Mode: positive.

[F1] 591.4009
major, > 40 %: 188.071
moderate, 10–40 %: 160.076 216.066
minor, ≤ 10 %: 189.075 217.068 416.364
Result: Formula candidates: C33H55N2O7+ (score 0.14, explains 78%). RT = 399 s

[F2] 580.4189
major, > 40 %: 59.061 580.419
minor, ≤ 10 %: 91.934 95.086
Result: Composition C31H59NNaO7+; not identified further. This ion alone may not settle the call. RT = 402 s

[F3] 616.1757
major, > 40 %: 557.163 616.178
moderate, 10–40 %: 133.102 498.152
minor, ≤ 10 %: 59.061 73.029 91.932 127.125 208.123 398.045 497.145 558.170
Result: Low-mass fragments fit 133.102 C10H13+, 127.125 C7H15N2+, 73.029 C3H5O2+, 59.061 C2H7N2+. RT = 507 s

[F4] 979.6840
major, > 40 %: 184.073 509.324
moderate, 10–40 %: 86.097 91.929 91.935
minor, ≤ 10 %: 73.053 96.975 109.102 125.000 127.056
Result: Low-mass fragments fit 127.056 C10H7+, 109.102 C8H13+, 86.097 C5H12N+. RT = 514 s

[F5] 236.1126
major, > 40 %: 113.060 [C6H9O2+] 159.065 [C7H11O4+ loss of C2H7NO2] 194.154
moderate, 10–40 %: 91.931 104.071
minor, ≤ 10 %: 52.924 54.918 175.031 177.054
Result: [M+NH4]+ of C9H14O6; probably triacetin, CC(=O)OCC(COC(C)=O)OC(C)=O or a near isomer. RT = 584 s.
Chance of each structure for C9H14O6 [M+NH4]+: triacetin, CC(=O)OCC(COC(C)=O)OC(C)=O (0.40); 1,1-diacetyloxypropan-2-yl acetate, CC(=O)OC(C)C(OC(C)=O)OC(C)=O (0.04); not listed (0.56)

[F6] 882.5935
major, > 40 %: 184.073 [C5H15NO4P+]
moderate, 10–40 %: 86.097 [C5H12N+] 91.929 125.001 [C2H6O4P+] 882.589
minor, ≤ 10 %: 72.962 82.090 91.936 119.942 517.978 523.258 570.098
Result: C52H85NO8P+; most likely C52H84NO8P as [M+H]+. No structure assigned. A better scan would help confirm this. RT = 617 s

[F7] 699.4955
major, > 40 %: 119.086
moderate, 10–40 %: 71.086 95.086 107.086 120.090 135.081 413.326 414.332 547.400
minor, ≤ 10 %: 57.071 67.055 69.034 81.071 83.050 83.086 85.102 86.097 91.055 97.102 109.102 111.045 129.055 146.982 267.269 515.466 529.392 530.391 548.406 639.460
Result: Best ion formula, uncertain: C42H68NO7+. What was isolated is the M+1 isotope of that ion. RT = 618 s

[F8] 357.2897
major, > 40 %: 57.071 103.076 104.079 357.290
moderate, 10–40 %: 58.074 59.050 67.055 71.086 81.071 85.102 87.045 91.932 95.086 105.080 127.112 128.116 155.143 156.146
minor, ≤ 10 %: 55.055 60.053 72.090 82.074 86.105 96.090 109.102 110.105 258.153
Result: Low-mass fragments fit 109.102 C8H13+, 95.086 C7H11+, 87.045 C4H7O2+, 85.102 C6H13+, 81.071 C6H9+, 71.086 C5H11+, 67.055 C5H7+, 59.050 C3H7O+, 57.071 C4H9+. RT = 625 s

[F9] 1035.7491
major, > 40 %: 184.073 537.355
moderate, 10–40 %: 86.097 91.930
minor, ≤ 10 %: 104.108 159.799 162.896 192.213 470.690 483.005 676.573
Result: Low-mass fragments fit 104.108 C5H14NO+, 86.097 C5H12N+. RT = 628 s

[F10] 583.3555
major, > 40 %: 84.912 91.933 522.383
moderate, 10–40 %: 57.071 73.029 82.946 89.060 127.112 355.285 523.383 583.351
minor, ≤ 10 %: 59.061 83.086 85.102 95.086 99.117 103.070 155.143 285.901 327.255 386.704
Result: Low-mass fragments fit 99.117 C7H15+, 95.086 C7H11+, 89.060 C4H9O2+, 85.102 C6H13+, 83.086 C6H11+, 73.029 C3H5O2+, 59.061 C2H7N2+, 57.071 C4H9+. RT = 629 s

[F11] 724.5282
major, > 40 %: 361.274 [C23H37O3+] 364.261 [C18H39NO4P+]
moderate, 10–40 %: 67.055 [C5H7+] 69.071 [C5H9+] 79.055 [C6H7+] 81.071 [C6H9+] 91.055 [C7H7+] 93.070 [C7H9+] 95.086 [C7H11+] 105.070 [C8H9+] 107.086 [C8H11+] 119.086 [C9H11+] 121.102 [C9H13+] 129.055 [C6H9O3+] 131.086 [C10H11+] 133.101 [C10H13+] 266.284 [C18H36N+] 362.277 583.511 [C39H67O3+]
minor, ≤ 10 %: 55.055 [C4H7+] 69.034 [C4H5O+] 83.086 [C6H11+] 88.113 [C5H14N+] 91.932 97.065 [C6H9O+] 97.102 [C7H13+] 109.102 [C8H13+] 117.070 [C9H9+] 135.117 [C10H15+] 143.086 [C11H11+] 145.101 [C11H13+] 147.117 [C11H15+] 157.101 [C12H13+] 203.180 [C15H23+] 279.268 [C19H35O+] 724.531 [precursor]
Result: Tentatively the lipid PE O-36:5 (C41H74NO7P, [M+H]+). RT = 765 s

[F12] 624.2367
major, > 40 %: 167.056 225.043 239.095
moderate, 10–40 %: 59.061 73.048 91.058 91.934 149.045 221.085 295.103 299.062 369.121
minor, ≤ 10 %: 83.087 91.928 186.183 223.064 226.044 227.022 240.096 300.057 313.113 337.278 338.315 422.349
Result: Likely siloxane background ion. RT = 820 s

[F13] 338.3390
major, > 40 %: 59.061 338.343 [precursor]
moderate, 10–40 %: 57.071 [C4H9+] 60.082 [C3H10N+] 69.071 [C5H9+] 71.086 [C5H11+] 81.071 [C6H9+] 83.086 [C6H11+] 91.934 95.086 [C7H11+] 97.102 [C7H13+] 103.076
minor, ≤ 10 %: 55.055 [C4H7+] 91.929 93.070 [C7H9+] 109.102 [C8H13+] 111.081 [C7H11O+] 111.117 [C8H15+] 121.102 [C9H13+] 135.117 [C10H15+] 139.111 [C9H15O+] 153.991 163.147 321.315 [C22H41O+ loss of NH3]
Result: Composition C22H44NO+; not identified further. Possibly formed in the source. RT = 1005 s

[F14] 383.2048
major, > 40 %: 383.204 [precursor]
moderate, 10–40 %: 81.071 [C6H9+] 91.932 103.076 [C5H11O2+ (*C(=O)OCCCC)]
minor, ≤ 10 %: 56.928 56.945 57.071 [C4H9+ (*CCCC)] 59.050 [C3H7O+] 59.061 62.983 68.032 71.086 [C5H11+] 79.055 [C6H7+] 80.948 83.086 [C6H11+] 87.045 [C4H7O2+] 88.113 93.070 [C7H9+] 95.086 [C7H11+] 107.049 [C7H7O+] 107.086 [C8H11+] 109.102 [C8H13+] 135.117 [C10H15+] 149.135 159.118 [C12H15+] 173.131 247.242 252.955 267.121 [C12H20NaO5+] 327.141 [C14H24NaO7+ loss of C4H8] 350.963
Result: Likely Tributyl citrate, CCCCOC(=O)CC(O)(CC(=O)OCCCC)C(=O)OCCCC (C18H32O7, [M+Na]+). A better scan would help confirm this. RT = 1070 s.
Chance of each structure for C18H32O7 [M+Na]+: Tributyl citrate, CCCCOC(=O)CC(O)(CC(=O)OCCCC)C(=O)OCCCC (0.74); not listed (0.26)

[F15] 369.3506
major, > 40 %: 369.352 [precursor]
moderate, 10–40 %: 59.061 81.071 [C6H9+] 88.113 91.930 95.087 [C7H11+] 107.086 [C8H11+] 109.102 [C8H13+] 135.118 [C10H15+] 147.117 [C11H15+] 149.134 [C11H17+] 161.133 [C12H17+] 175.149 [C13H19+]
minor, ≤ 10 %: 51.027 57.071 [C4H9+] 69.071 [C5H9+] 71.086 [C5H11+] 80.949 83.087 [C6H11+] 89.116 93.070 [C7H9+] 97.102 [C7H13+] 105.071 [C8H9+] 109.953 119.086 [C9H11+] 121.102 [C9H13+] 189.165 [C14H21+] 215.179 [C16H23+] 275.715
Result: Best ion formula, uncertain: C27H45+. RT = 1078 s

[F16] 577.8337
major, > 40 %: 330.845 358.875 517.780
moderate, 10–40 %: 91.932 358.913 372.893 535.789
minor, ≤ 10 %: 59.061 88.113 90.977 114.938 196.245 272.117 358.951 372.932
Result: Likely inorganic or metal-containing ion. RT = 1139 s

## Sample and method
Organism or sample type: Homo sapiens
Instrument: Q-Exactive
Preparation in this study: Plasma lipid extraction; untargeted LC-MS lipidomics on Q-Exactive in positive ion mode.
Method: positive mode LC-MS, Q-Exactive
Material: plasma
Clinical group: early-stage lung cancer
Data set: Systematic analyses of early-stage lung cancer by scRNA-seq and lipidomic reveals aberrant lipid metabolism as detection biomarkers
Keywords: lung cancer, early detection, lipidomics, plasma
